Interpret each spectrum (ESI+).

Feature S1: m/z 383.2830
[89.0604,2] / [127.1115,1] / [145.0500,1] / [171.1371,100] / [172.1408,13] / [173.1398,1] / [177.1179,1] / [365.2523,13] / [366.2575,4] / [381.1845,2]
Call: Candidate ion formulas, none certain: C20H39N4OS+, score 0.26. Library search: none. Retention 4.8 min.

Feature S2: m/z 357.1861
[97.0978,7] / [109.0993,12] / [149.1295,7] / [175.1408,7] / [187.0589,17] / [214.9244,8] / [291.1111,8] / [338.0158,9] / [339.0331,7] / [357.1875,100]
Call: Tentative composition C16H30NaO7+. Possibly formed in the source. Retention 4.9 min.

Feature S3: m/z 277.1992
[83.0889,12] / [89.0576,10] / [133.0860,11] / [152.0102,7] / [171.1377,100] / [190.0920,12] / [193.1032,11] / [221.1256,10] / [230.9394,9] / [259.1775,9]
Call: Tentative composition C14H29O5+. A better scan would help confirm this. Confidence 0.74. Retention 4.8 min.
Peaks:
- 171.1377 C10H19O2+
- 133.0860 C6H13O3+

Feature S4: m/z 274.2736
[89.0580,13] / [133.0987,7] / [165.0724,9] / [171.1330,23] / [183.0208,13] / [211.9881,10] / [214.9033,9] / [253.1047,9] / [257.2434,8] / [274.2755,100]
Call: Tentative composition C16H36NO2+. Retention 4.8 min.

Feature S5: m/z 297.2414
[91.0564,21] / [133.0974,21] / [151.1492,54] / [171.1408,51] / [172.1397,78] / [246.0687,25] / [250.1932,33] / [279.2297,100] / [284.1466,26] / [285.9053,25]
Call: Ion formula C18H33O3+; adduct and structure open. A better scan would help confirm this. Much of the strong signal is not assigned to this ion. Retention 4.7 min.

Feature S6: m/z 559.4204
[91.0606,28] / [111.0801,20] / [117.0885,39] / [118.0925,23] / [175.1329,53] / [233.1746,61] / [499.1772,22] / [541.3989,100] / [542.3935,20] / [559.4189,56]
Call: Precursor loses NH3 to 542.3935. Formula: undetermined. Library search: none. Retention 4.7 min.

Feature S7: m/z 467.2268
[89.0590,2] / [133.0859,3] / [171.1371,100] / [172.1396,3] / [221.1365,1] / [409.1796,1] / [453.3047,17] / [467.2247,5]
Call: Tentative composition C22H36NaO9+. A better scan would help confirm this. Confidence 0.77. Retention 4.9 min.
Peaks:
- 467.2247 C22H36NaO9+ (precursor)
- 171.1371 C10H19O2+

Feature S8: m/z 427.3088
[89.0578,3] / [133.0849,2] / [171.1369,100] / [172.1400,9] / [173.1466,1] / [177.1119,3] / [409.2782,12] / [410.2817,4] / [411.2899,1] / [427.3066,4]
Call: Candidate ion formulas, none certain: C25H39N4O2+, score 0.19. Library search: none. Retention 4.9 min.

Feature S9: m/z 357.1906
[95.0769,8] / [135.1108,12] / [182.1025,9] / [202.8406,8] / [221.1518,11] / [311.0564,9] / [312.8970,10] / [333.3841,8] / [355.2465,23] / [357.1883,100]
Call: Tentative composition C18H29O7+. This ion alone may not settle the call. Retention 4.8 min.

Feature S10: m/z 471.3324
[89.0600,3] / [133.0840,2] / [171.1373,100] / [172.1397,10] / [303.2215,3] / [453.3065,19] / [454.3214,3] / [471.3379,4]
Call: Candidate ion formulas, none certain: C26H47O7+, score 0.28. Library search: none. Retention 4.9 min.

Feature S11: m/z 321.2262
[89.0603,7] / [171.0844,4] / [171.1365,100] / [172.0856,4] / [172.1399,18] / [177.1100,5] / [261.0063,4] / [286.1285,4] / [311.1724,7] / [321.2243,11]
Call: Ion formula C16H33O6+; adduct and structure open. A better scan would help confirm this. Retention 4.8 min.

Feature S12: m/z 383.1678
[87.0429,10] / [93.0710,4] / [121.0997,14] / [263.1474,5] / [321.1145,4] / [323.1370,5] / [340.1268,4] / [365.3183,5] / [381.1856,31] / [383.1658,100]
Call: Tentative composition C17H28NaO8+. A better scan would help confirm this. Retention 4.6 min.

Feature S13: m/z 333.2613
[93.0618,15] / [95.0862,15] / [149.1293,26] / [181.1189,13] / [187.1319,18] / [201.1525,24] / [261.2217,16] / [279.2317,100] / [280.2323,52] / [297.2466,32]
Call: Tentative composition C18H37O5+. A better scan would help confirm this. Much of the strong signal is not assigned to this ion. Retention 4.7 min.

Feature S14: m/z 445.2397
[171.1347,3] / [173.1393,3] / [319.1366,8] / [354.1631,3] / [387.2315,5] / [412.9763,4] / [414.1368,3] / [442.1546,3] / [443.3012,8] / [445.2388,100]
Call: Tentative composition C20H38NaO9+. A better scan would help confirm this. Retention 4.9 min.

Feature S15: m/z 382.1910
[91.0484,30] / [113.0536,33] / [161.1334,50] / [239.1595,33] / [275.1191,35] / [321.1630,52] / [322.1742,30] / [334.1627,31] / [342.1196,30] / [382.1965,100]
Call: Tentative composition C22H25FN3O2+. A better scan would help confirm this. Retention 4.6 min.

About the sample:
Organism: Homo sapiens
Acquired on: maXis impact HD
Preparation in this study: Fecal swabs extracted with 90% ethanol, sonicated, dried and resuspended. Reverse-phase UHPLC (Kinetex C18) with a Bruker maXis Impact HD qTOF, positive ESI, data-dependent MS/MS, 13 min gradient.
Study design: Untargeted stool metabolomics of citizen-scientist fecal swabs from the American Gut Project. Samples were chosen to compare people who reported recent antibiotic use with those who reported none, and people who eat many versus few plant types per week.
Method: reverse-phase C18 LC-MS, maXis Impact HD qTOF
Material: stool (fecal swab)
Extract: 90% ethanol-water
Project: American Gut Phase 1 - Metabolomics
